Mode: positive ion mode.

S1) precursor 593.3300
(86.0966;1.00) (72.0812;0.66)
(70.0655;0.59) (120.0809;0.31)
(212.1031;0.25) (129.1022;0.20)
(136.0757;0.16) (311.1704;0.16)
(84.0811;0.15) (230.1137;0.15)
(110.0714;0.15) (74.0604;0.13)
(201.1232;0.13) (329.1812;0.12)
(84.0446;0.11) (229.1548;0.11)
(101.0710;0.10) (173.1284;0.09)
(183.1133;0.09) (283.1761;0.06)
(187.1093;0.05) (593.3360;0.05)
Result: Low-mass fragments fit 120.0809 C8H10N+, 101.0710 C4H9N2O+, 86.0966 C5H12N+, 84.0811 C5H10N+, 84.0446 C4H6NO+, 74.0604 C3H8NO+, 72.0812 C4H10N+, 70.0655 C4H8N+. No confident formula. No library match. Retention time: 2.6 min.

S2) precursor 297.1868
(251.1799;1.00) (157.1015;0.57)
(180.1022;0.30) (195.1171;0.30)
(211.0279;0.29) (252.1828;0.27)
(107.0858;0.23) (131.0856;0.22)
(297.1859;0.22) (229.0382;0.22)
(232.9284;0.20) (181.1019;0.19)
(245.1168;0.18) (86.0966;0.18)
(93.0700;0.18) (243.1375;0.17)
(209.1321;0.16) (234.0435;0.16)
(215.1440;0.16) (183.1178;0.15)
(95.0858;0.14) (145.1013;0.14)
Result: Low-mass fragments fit 157.1015 C12H13+, 145.1013 C11H13+, 131.0856 C10H11+, 107.0858 C8H11+, 95.0858 C7H11+, 93.0700 C7H9+, 86.0966 C5H12N+. No confident formula. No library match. Retention time: 2.6 min.

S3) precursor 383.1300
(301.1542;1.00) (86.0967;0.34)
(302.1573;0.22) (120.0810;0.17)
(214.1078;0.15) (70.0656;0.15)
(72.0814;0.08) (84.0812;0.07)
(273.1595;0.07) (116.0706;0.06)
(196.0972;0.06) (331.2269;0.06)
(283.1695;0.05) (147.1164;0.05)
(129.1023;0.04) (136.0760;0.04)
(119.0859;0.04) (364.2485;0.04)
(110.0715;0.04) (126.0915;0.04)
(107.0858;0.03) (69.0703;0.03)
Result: Low-mass fragments fit 120.0810 C8H10N+, 116.0706 C5H10NO2+, 86.0967 C5H12N+, 84.0812 C5H10N+, 72.0814 C4H10N+, 70.0656 C4H8N+. Ranked ion formulas (unconfirmed): C17H24ClN4O2S+ 0.09. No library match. Retention time: 2.5 min.

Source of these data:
Organism: Rattus norvegicus
Acquired on: Q Exactive
Material: feces
Project: ONR RatStudy
Keywords: Sleep Deprivation
